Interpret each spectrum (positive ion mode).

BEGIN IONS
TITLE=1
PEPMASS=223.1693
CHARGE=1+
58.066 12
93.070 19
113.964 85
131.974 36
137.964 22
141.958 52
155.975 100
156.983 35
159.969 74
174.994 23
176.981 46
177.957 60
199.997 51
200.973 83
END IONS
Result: Ion formula C14H23O2+; adduct and structure open. This ion alone may not settle the call. Some main peaks are unassigned, so the spectrum may be mixed. It comes off at 3.8 min.

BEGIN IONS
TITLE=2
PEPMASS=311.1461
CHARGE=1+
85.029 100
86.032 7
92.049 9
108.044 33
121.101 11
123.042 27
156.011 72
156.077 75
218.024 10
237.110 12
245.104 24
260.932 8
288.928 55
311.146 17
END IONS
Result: Tentative composition C14H24NaO6+. This spectrum alone may not be enough to confirm it. It comes off at 3.8 min.

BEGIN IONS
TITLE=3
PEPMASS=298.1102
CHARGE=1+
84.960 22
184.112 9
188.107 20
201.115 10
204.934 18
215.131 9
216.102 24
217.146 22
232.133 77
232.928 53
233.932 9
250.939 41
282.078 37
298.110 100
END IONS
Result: Likely calcium adduct ion: CaC8H24N3O4S+. (p = 0.52). It comes off at 3.9 min.

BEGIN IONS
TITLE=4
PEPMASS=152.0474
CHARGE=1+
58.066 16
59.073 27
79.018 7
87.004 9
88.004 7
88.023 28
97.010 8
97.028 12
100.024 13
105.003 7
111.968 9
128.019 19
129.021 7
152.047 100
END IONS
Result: Fragments with one fitting formula: 97.028 C5H5O2+, 79.018 C5H3O+, 58.066 C3H8N+. No confident formula. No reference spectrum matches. It comes off at 3.9 min.

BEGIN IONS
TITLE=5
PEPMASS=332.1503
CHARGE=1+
60.081 13
85.029 100 C4H5O2+
122.027 7
135.003 34
135.117 3
144.102 3
145.050 10 C6H9O4+
149.060 50 C9H9O2+
236.966 4
255.159 3
END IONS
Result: [M+NH4]+ of C18H18O5, probably Diethylene glycol dibenzoate, O=C(OCCOCCOC(=O)c1ccccc1)c1ccccc1. This scan alone may not settle the call. (p = 0.78). It comes off at 3.9 min.
Ranked candidates for C18H18O5 [M+NH4]+: Diethylene glycol dibenzoate, O=C(OCCOCCOC(=O)c1ccccc1)c1ccccc1 (78%); something else (22%)

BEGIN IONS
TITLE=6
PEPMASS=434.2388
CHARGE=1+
90.977 4
135.080 11 C9H11O+
181.086 100 C10H13O3+
182.089 5
237.149 33 C14H21O3+
END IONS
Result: Likely formula C20H32O9 ([M+NH4]+, ion C20H36NO9+). (p = 0.74). It comes off at 3.9 min.

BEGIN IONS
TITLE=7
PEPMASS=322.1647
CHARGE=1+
85.065 12 C5H9O+
102.055 22 C4H8NO2+
102.062 5
119.049 45 C8H7O+
142.086 81 C7H12NO2+
146.098 6
186.112 100 C9H16NO3+
209.040 6
322.164 24 C17H24NO5+ (precursor)
END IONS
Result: Likely formula C17H23NO5 ([M+H]+, ion C17H24NO5+). (p = 0.84). It comes off at 3.9 min.

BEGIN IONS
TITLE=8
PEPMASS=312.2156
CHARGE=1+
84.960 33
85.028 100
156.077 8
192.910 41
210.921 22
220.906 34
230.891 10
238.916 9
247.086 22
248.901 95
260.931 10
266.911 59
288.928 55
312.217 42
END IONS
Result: Fragments with one fitting formula: 85.028 C4H5O2+. No confident formula. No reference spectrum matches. It comes off at 4.0 min.

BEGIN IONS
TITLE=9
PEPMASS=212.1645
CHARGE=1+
82.945 17
83.022 36
83.086 13 C6H11+
84.960 14
88.076 46 C4H10NO+
88.953 100
89.060 40
93.070 16 C7H9+
106.963 15
137.096 18 C9H13O+
147.990 49
149.132 50 C11H17+
166.159 39 C11H20N+
212.165 42 C12H22NO2+ (precursor)
END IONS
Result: Tentative composition C12H22NO2+. (p = 0.74). It comes off at 4.0 min.

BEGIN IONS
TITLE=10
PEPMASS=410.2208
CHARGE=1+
61.011 11 C2H5S+
95.085 4
97.065 4 C6H9O+
107.086 11 C8H11+
135.117 38 C10H15+
153.128 47 C10H17O+
171.138 6 C10H19O2+
231.141 100 C12H23O2S+
231.162 4
232.145 5
248.168 4
392.212 9 C18H34NO6S+
393.208 4
410.220 15 C18H36NO7S+ (precursor)
END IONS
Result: Tentative composition C18H36NO7S+. (p = 0.89). It comes off at 4.0 min.

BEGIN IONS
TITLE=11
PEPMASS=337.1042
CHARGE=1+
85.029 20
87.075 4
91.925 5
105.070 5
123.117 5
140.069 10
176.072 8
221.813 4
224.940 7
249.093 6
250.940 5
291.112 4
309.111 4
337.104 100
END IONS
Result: Ion formula C18H18NaO5+; adduct and structure open. This ion alone may not settle the call. It comes off at 4.0 min.

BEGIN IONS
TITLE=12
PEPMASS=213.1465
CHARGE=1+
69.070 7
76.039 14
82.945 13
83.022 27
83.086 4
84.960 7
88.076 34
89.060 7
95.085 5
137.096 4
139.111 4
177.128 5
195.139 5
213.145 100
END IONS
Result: Fragments with one fitting formula: 137.096 C9H13O+, 95.085 C7H11+, 89.060 C4H9O2+. Often a marker: 89.060 (polyethylene glycol unit); isomers are possible. No confident formula. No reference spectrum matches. It comes off at 4.1 min.

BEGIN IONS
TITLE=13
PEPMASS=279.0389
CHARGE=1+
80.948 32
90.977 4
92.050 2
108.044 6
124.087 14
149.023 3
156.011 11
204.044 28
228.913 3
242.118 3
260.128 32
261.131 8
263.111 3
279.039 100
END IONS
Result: Fragments with one fitting formula: 124.087 C6H10N3+, 108.044 C6H6NO+, 92.050 C6H6N+. No confident formula. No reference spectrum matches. It comes off at 4.1 min.

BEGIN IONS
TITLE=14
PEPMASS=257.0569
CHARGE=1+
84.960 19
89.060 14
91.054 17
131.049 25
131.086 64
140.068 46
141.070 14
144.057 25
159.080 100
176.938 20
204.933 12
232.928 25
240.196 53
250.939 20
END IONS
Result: Losses from the precursor: H3PO4 to 159.080. Fragments with one fitting formula: 131.086 C10H11+, 91.054 C7H7+, 89.060 C4H9O2+. Often a marker: 91.054 (benzyl or tropylium); isomers are possible. No confident formula. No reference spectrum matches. It comes off at 4.1 min.

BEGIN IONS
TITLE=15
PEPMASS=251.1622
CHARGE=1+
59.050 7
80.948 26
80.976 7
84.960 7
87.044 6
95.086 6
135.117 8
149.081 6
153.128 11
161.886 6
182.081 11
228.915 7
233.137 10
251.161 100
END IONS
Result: Fragments with one fitting formula: 153.128 C10H17O+, 95.086 C7H11+, 87.044 C4H7O2+, 59.050 C3H7O+. No confident formula. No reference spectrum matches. It comes off at 4.1 min.

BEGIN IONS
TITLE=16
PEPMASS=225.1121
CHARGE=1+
84.960 10
137.097 5 C9H13O+
143.997 5
162.007 16
165.091 100 C10H13O2+
166.094 6
225.113 6 C12H17O4+ (precursor)
END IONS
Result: Tentative composition C12H17O4+. May be an in-source fragment. (p = 0.71). It comes off at 4.1 min.

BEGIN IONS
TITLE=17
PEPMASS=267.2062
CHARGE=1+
84.081 45 C5H10N+
91.928 3
93.963 3
115.076 3 C6H11O2+
130.086 17 C6H12NO2+
138.128 25 C9H16N+
204.174 51 C14H22N+
205.178 3
207.103 3
222.185 20 C14H24NO+
235.067 3
249.113 3
250.089 14
267.207 100 C15H27N2O2+ (precursor)
END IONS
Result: [M+H]+ of C15H26N2O2; best candidate, uncertain: 2-amino-6-(2-pentylpyrrol-1-yl)hexanoic acid, CCCCCc1cccn1CCCCC(N)C(=O)O. Likely class: Carboxylic acids and derivatives. (p = 0.63). It comes off at 4.2 min.
Ranked candidates for C15H26N2O2 [M+H]+: 2-amino-6-(2-pentylpyrrol-1-yl)hexanoic acid, CCCCCc1cccn1CCCCC(N)C(=O)O (63%); CCCC=CCC=CC=NCCCCC(N)C(=O)O (in silico) (3%); something else (34%)

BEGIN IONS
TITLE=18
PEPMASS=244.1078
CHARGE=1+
198.102 100 C12H12N3+
198.221 10
199.106 5
244.108 25 C13H14N3O2+ (precursor)
END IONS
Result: Likely formula C13H13N3O2 ([M+H]+, ion C13H14N3O2+). (p = 0.83). It comes off at 4.2 min.

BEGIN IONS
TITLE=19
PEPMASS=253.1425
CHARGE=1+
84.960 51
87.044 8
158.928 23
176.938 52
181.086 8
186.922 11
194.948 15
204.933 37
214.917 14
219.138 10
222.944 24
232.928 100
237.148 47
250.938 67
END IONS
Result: Tentative composition C14H21O4+. This scan alone may not settle the call. Some main peaks are unassigned, so the spectrum may be mixed. It comes off at 4.3 min.

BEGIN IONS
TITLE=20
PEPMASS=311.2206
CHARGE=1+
69.070 9 C5H9+
81.070 26 C6H9+
85.029 100 C4H5O2+
107.086 9 C8H11+
109.101 11 C8H13+
119.086 9 C9H11+
123.042 9
151.112 13 C10H15O+
156.077 10
169.122 9 C10H17O2+
253.144 38 C14H21O4+
275.200 27 C18H27O2+
288.929 51
293.210 33
END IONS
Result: Likely formula C18H32O5 ([M+H-H2O]+, ion C18H31O4+). This scan alone may not settle the call. (p = 0.71). It comes off at 4.3 min.

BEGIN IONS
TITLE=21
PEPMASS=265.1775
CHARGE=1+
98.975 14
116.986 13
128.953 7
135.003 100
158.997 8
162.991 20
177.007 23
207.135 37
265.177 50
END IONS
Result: Tentative composition C19H22N+. What was isolated is the M+1 isotope of that ion. It comes off at 4.3 min.

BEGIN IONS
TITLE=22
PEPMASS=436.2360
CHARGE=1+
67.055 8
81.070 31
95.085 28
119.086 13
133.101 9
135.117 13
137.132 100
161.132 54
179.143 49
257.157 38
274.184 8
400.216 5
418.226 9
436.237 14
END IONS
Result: Ranked ion formulas (unconfirmed): C20H38NO7S+, score 0.61. If right, neutral C20H37NO7S, [M+H]+. If C20H38NO7S+: assigned ions: 418.226 C20H36NO6S+, 400.216 C20H34NO5S+, 274.184 C14H28NO2S+, 257.157 C14H25O2S+, 179.143 C12H19O+, 161.132 C12H17+, 137.132 C10H17+, 135.117 C10H15+, 133.101 C10H13+, 119.086 C9H11+, 95.085 C7H11+, 81.070 C6H9+, 67.055 C5H7+. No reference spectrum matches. It comes off at 4.3 min.

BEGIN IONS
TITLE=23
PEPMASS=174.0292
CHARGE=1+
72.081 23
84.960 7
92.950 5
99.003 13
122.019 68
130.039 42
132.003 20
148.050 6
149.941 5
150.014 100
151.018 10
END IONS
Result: Losses from the precursor: CO2 to 130.039. No confident formula. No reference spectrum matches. It comes off at 4.4 min.

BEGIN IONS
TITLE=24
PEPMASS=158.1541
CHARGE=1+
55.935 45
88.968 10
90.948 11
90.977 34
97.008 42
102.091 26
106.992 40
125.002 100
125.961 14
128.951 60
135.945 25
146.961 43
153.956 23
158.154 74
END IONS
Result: Tentative composition C9H20NO+. This scan alone may not settle the call. Some main peaks are unassigned, so the spectrum may be mixed. It comes off at 4.4 min.

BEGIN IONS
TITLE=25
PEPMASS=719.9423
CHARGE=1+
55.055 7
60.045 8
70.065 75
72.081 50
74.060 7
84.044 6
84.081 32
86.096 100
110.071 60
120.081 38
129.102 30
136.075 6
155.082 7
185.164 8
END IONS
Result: Fragments with one fitting formula: 155.082 C7H11N2O2+, 136.075 C8H10NO+, 129.102 C6H13N2O+, 120.081 C8H10N+, 110.071 C5H8N3+, 86.096 C5H12N+, 84.081 C5H10N+, 84.044 C4H6NO+, 74.060 C3H8NO+, 72.081 C4H10N+, 70.065 C4H8N+, 60.045 C2H6NO+, 55.055 C4H7+. Often a marker: 120.081 (phenylalanine immonium), 110.071 (histidine immonium), 86.096 (leucine or isoleucine immonium); isomers are possible. No confident formula. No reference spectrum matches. It comes off at 4.4 min.

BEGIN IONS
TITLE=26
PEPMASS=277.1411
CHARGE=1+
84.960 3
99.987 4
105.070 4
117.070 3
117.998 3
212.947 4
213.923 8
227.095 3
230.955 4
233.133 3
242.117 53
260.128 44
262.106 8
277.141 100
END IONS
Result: Ion formula C14H22NaO4+; adduct and structure open. This ion alone may not settle the call. It comes off at 4.4 min.

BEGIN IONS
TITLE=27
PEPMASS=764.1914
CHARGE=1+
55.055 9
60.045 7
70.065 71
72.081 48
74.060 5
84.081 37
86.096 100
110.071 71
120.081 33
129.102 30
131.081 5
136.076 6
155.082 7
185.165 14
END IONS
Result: Fragments with one fitting formula: 155.082 C7H11N2O2+, 136.076 C8H10NO+, 131.081 C5H11N2O2+, 129.102 C6H13N2O+, 120.081 C8H10N+, 110.071 C5H8N3+, 86.096 C5H12N+, 84.081 C5H10N+, 74.060 C3H8NO+, 72.081 C4H10N+, 70.065 C4H8N+, 60.045 C2H6NO+, 55.055 C4H7+. Often a marker: 120.081 (phenylalanine immonium), 110.071 (histidine immonium), 86.096 (leucine or isoleucine immonium); isomers are possible. No confident formula. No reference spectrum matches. It comes off at 4.4 min.

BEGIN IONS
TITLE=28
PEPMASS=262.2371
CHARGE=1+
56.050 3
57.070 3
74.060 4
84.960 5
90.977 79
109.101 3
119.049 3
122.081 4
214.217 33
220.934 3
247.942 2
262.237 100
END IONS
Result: Ion formula C14H32NO3+; adduct and structure open. It comes off at 4.4 min.

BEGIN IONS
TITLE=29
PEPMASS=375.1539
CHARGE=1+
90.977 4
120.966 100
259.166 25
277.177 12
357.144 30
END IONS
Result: Losses from the precursor: H2O to 357.144, H3PO4 to 277.177. No confident formula. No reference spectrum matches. It comes off at 4.4 min.
